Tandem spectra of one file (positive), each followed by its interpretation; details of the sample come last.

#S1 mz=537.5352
281.2948 | 290 [C18H37N2+]; 282.2787 | 999 [C18H36NO+]; 283.2817 | 91; 299.3052 | 241 [C18H39N2O+]; 497.2796 | 54; 537.5354 | 52 [C34H69N2O2+ precursor]
What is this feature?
[M+H]+ of C34H68N2O2; a weak lead is N-[2-(hexadecanoylamino)ethyl]hexadecanamide, CCCCCCCCCCCCCCCC(=O)NCCNC(=O)CCCCCCCCCCCCCCC or something close to it. Class: Fatty Acyls. Estimated probability 0.68. tR 5.6 min.
Ranked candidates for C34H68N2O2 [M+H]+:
N-[2-(hexadecanoylamino)ethyl]hexadecanamide, CCCCCCCCCCCCCCCC(=O)NCCNC(=O)CCCCCCCCCCCCCCC 68%
other 32%

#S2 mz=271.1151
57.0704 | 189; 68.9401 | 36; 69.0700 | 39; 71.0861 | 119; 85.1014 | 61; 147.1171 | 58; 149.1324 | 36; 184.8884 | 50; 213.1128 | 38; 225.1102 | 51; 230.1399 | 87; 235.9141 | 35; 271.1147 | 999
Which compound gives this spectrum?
Likely inorganic or metal-containing ion. A better scan would help confirm this. Estimated probability 0.76. tR 5.6 min.

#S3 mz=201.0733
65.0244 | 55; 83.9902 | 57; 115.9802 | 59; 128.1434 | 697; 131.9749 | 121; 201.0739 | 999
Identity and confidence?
Likely inorganic or metal-containing ion. A better scan would help confirm this. Estimated probability 0.77. tR 5.6 min.

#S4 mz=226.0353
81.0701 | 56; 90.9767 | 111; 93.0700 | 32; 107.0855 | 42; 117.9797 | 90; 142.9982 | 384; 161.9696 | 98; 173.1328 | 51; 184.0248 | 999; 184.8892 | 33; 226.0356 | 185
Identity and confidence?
Likely inorganic or metal-containing ion. A better scan would help confirm this. Estimated probability 0.78. tR 5.6 min.

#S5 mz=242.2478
55.0549 | 90 [C4H7+]; 57.0703 | 212 [C4H9+]; 69.0701 | 150 [C5H9+]; 70.0654 | 159 [C4H8N+]; 71.0859 | 188 [C5H11+]; 83.0860 | 100 [C6H11+]; 84.0807 | 164 [C5H10N+]; 85.1014 | 45 [C6H13+]; 97.1017 | 44 [C7H13+]; 184.8891 | 377; 208.8840 | 27; 231.8992 | 24; 236.8801 | 24; 242.2489 | 999 [C15H32NO+ precursor]
Which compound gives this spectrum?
Ion formula C15H32NO+; adduct and structure open. Possibly formed in the source. Estimated probability 1.00. tR 5.6 min.

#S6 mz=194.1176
58.0656 | 185 [C3H8N+]; 89.0598 | 32; 107.0492 | 24 [C7H7O+ loss of C4H9NO]; 135.0441 | 529 [C8H7O2+ loss of C3H9N]; 135.0917 | 18; 136.0475 | 22; 194.1174 | 999 [C11H16NO2+ precursor]
Which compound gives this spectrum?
Likely formula C11H16NO2 ([M]+, ion C11H16NO2+). Estimated probability 0.87. tR 5.6 min.
Ranked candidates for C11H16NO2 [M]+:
(4-carboxyphenyl)methyl-trimethylazanium, C[N+](C)(C)Cc1ccc(C(=O)O)cc1 57%
(3-carboxyphenyl)methyl-trimethylazanium, C[N+](C)(C)Cc1cccc(C(=O)O)c1 6%
other 37%

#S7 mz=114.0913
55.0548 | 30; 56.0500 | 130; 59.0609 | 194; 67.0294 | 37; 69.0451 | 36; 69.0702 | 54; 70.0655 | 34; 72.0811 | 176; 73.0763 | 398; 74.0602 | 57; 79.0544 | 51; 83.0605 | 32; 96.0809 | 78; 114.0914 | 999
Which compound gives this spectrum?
Likely formula C6H11NO ([M+H]+, ion C6H12NO+). tR 5.6 min.

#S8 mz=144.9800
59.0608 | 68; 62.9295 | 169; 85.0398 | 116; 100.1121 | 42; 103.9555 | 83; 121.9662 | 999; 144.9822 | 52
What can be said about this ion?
Likely inorganic or metal-containing ion. A better scan would help confirm this. Estimated probability 0.69. tR 5.7 min.

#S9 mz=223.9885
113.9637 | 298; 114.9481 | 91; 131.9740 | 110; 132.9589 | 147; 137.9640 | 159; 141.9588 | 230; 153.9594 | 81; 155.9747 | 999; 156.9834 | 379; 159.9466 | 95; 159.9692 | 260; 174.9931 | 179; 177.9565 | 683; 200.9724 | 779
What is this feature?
Likely inorganic or metal-containing ion. Estimated probability 0.80. tR 5.7 min.

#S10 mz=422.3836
57.0704 | 269 [C4H9+]; 71.0859 | 319 [C5H11+]; 73.0286 | 153 [C3H5O2+]; 85.1013 | 169 [C6H13+]; 89.0598 | 999; 107.0704 | 102 [C4H11O3+]; 133.0861 | 420; 151.0966 | 48 [C6H15O4+]; 177.1122 | 113; 195.1228 | 506 [C8H19O5+]; 405.3576 | 142 [C23H49O5+ loss of NH3]
Best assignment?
[M+NH4]+ of C23H48O5; a weak lead is 2-[2-[2-(2-pentadecoxyethoxy)ethoxy]ethoxy]ethanol, CCCCCCCCCCCCCCCOCCOCCOCCOCCO or something close to it. Class: Organooxygen compounds. Estimated probability 0.53. tR 5.7 min.
Ranked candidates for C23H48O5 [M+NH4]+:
2-[2-[2-(2-pentadecoxyethoxy)ethoxy]ethoxy]ethanol, CCCCCCCCCCCCCCCOCCOCCOCCOCCO 53%
other 47%

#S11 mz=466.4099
57.0705 | 262 [C4H9+]; 71.0859 | 229 [C5H11+]; 73.0288 | 166 [C3H5O2+]; 85.1014 | 167 [C6H13+]; 89.0597 | 999; 133.0861 | 540; 177.1123 | 67; 184.0221 | 37; 239.1487 | 273 [C10H23O6+]; 272.9124 | 37; 281.8901 | 40; 284.8144 | 172; 384.9070 | 47
What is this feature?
[M+NH4]+ of C25H52O6; a weak lead is CCCCCCCCCCCCCCCOCCOCCOCCOCCOCCO or something close to it. Class: Organooxygen compounds. Estimated probability 0.57. tR 5.7 min.
Ranked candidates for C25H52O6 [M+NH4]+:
CCCCCCCCCCCCCCCOCCOCCOCCOCCOCCO 57%
other 43%

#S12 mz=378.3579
57.0703 | 407 [C4H9+]; 71.0858 | 260 [C5H11+]; 73.0287 | 375 [C3H5O2+]; 85.1014 | 135 [C6H13+]; 89.0598 | 999; 107.0707 | 45 [C4H11O3+]; 133.0857 | 260; 151.0966 | 825 [C6H15O4+]; 156.1384 | 38; 179.0916 | 41; 184.8895 | 41; 361.3286 | 46
Annotation?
Likely 2-[2-(2-pentadecoxyethoxy)ethoxy]ethanol, CCCCCCCCCCCCCCCOCCOCCOCCO or a close isomer (C21H44O4, [M+NH4]+). Class: Organooxygen compounds. Estimated probability 0.70. tR 5.7 min.
Ranked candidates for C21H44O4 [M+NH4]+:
2-[2-(2-pentadecoxyethoxy)ethoxy]ethanol, CCCCCCCCCCCCCCCOCCOCCOCCO 70%
other 30%

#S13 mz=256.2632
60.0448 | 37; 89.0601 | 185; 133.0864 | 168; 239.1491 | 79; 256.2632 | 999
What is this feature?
Best ion formula, uncertain: C16H34NO+. A better scan would help confirm this. tR 5.7 min.

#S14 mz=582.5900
65.0934 | 42; 86.0471 | 38; 98.0073 | 44; 135.1001 | 42; 206.1954 | 42; 279.1633 | 44; 281.2940 | 334 [C18H37N2+]; 282.2779 | 999 [C18H36NO+]; 283.2821 | 83; 299.3059 | 275 [C18H39N2O+]; 322.9619 | 44; 478.8799 | 55; 537.5357 | 57 [C34H69N2O2+ loss of C2H7N]
What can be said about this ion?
Best ion formula, uncertain: C36H76N3O2+. Estimated probability 0.51. tR 5.7 min.
Ranked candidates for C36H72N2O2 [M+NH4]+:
N-[2-(hexadecanoylamino)ethyl]octadecanamide, CCCCCCCCCCCCCCCCCC(=O)NCCNC(=O)CCCCCCCCCCCCCCC 25%
other 75%

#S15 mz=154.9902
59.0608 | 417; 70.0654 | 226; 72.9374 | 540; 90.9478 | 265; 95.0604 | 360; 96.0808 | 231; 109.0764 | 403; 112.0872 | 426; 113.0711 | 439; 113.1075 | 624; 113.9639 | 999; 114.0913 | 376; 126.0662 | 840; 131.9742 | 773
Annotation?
Probably not a sample metabolite as such: iron adduct ion, FeC4H7N2O+. Estimated probability 0.93. tR 5.7 min.

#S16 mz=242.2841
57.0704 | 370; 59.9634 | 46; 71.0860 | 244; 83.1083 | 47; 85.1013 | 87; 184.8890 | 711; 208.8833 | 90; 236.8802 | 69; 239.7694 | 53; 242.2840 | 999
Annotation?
Ion formula C16H36N+; adduct and structure open. tR 5.7 min.

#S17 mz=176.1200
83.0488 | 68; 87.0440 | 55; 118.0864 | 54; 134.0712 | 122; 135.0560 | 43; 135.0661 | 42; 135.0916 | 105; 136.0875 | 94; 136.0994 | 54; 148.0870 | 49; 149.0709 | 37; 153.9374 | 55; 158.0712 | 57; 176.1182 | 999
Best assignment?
Fragments with one fitting formula: 135.0916 C8H11N2+. Formula: undetermined. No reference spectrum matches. tR 5.8 min.

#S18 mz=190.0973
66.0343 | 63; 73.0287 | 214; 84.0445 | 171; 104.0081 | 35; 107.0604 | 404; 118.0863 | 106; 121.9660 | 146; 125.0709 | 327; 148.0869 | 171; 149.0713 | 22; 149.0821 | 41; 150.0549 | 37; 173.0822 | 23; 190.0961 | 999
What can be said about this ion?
Mass differences fit C2H2O to 148.0869. Fragments with one fitting formula: 148.0869 C8H10N3+, 107.0604 C6H7N2+, 84.0445 C4H6NO+, 66.0343 C4H4N+. Commonly read as 84.0445 (glutamate or glutamine fragment), though other structures fit. Formula: undetermined. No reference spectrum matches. tR 5.8 min.

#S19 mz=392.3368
57.0703 | 175 [C4H9+]; 71.0858 | 211 [C5H11+]; 73.0287 | 999 [C3H5O2+]; 85.1014 | 104 [C6H13+]; 89.0597 | 333; 133.0863 | 86; 149.0233 | 395; 150.0267 | 58; 151.0966 | 274 [C6H15O4+]; 179.0912 | 148 [C7H15O5+]
Annotation?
Likely formula C21H42O5 ([M+NH4]+, ion C21H46NO5+). Estimated probability 0.78. tR 5.8 min.
Ranked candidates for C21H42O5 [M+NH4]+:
CCCCCCCCCCCCCCOCCOCCOCCOC=O (in silico) 19%
other 81%

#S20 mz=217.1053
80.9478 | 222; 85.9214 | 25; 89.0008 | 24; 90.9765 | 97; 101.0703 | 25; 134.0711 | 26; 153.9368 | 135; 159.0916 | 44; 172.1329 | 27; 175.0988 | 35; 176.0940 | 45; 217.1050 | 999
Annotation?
Likely inorganic or metal-containing ion. Estimated probability 0.80. tR 5.8 min.

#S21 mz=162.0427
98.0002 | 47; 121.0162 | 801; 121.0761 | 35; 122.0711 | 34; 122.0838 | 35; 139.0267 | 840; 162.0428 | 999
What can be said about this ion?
Probably not a sample metabolite as such: calcium adduct ion, CaC2H10N4O2+. Estimated probability 0.67. tR 5.8 min.

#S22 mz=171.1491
55.0547 | 37; 59.0608 | 45 [C2H7N2+]; 72.0447 | 400 [C3H6NO+ loss of C6H13N]; 72.0810 | 55 [C4H10N+ loss of C5H9NO]; 83.0857 | 114 [C6H11+ loss of C3H8N2O]; 89.0710 | 582 [C3H9N2O+ loss of C6H10]; 100.1121 | 511 [C6H14N+ loss of C3H5NO]; 112.0758 | 35; 130.0612 | 999; 171.1493 | 724 [C9H19N2O+ precursor]
Best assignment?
Likely formula C9H18N2O ([M+H]+, ion C9H19N2O+). Estimated probability 0.92. tR 5.8 min.

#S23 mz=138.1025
56.0499 | 61 [C3H6N+ loss of C4H6N2]; 72.9373 | 22; 95.0602 | 21 [C5H7N2+ loss of C2H5N]; 96.0806 | 38 [C6H10N+ loss of CH2N2]; 97.0762 | 98 [C5H9N2+ loss of C2H3N]; 98.0602 | 33; 110.0715 | 39 [C5H8N3+ loss of C2H4]; 111.0554 | 99; 111.0917 | 29 [C6H11N2+ loss of HCN]; 113.9636 | 43; 121.0397 | 44; 121.0760 | 53 [C7H9N2+ loss of NH3]; 131.9742 | 22; 138.1024 | 999 [C7H12N3+ precursor]
What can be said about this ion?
Ion formula C7H12N3+; adduct and structure open. Estimated probability 1.00. tR 5.8 min.

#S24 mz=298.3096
55.0549 | 32; 57.0704 | 47 [C4H9+]; 69.0702 | 53 [C5H9+]; 70.0655 | 68 [C4H8N+]; 83.0857 | 69 [C6H11+]; 84.0809 | 81 [C5H10N+]; 87.0443 | 56; 97.1014 | 35; 102.0915 | 35; 256.2634 | 999 [C16H34NO+ loss of C3H6]; 257.2669 | 318; 298.3100 | 869 [C19H40NO+ precursor]
Best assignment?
Likely formula C19H39NO ([M+H]+, ion C19H40NO+). Estimated probability 0.85. tR 5.8 min.

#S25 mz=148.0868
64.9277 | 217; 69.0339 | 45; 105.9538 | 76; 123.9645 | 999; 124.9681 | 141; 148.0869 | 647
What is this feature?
Best ion formula, uncertain: C8H10N3+. A better scan would help confirm this. Some main peaks are unassigned, so the spectrum may be mixed. tR 5.8 min.

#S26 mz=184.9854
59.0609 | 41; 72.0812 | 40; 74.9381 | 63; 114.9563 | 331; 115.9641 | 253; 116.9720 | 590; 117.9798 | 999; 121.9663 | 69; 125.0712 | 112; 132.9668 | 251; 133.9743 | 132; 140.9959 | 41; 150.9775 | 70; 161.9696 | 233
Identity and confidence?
Likely inorganic or metal-containing ion. Estimated probability 0.80. tR 5.9 min.

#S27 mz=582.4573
57.0703 | 230 [C4H9+]; 71.0859 | 120 [C5H11+]; 73.0288 | 551 [C3H5O2+]; 89.0600 | 513 [C4H9O2+]; 133.0859 | 126 [C6H13O3+]; 195.1125 | 66; 281.2946 | 377; 282.2787 | 999 [C18H36NO+]; 299.3059 | 249; 308.9079 | 66; 327.2017 | 80 [C14H31O8+]; 382.6830 | 68; 453.6916 | 74; 537.5330 | 138
What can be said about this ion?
Best ion formula, uncertain: C30H64NO9+. Estimated probability 0.56. tR 5.9 min.

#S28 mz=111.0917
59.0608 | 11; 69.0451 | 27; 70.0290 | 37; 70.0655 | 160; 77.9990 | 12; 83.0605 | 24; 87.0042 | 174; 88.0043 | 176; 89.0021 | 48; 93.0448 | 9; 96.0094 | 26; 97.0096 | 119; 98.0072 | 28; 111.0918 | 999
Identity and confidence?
Ion formula C6H11N2+; adduct and structure open. A better scan would help confirm this. tR 5.9 min.

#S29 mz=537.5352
281.2950 | 235 [C18H37N2+]; 282.2786 | 999 [C18H36NO+]; 283.2826 | 69; 299.3053 | 194 [C18H39N2O+]; 537.5364 | 56 [C34H69N2O2+ precursor]
Identity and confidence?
[M+H]+ of C34H68N2O2; a weak lead is N-[2-(hexadecanoylamino)ethyl]hexadecanamide, CCCCCCCCCCCCCCCC(=O)NCCNC(=O)CCCCCCCCCCCCCCC or something close to it. Class: Fatty Acyls. Estimated probability 0.68. tR 5.9 min.
Ranked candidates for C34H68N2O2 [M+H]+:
N-[2-(hexadecanoylamino)ethyl]hexadecanamide, CCCCCCCCCCCCCCCC(=O)NCCNC(=O)CCCCCCCCCCCCCCC 68%
other 32%

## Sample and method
Source given for the study: environmental samples
Mass spectrometer: Q Exactive
Preparation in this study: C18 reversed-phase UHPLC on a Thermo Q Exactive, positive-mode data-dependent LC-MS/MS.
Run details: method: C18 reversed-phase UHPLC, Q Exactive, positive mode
Study: EMP 500 Metabolomics
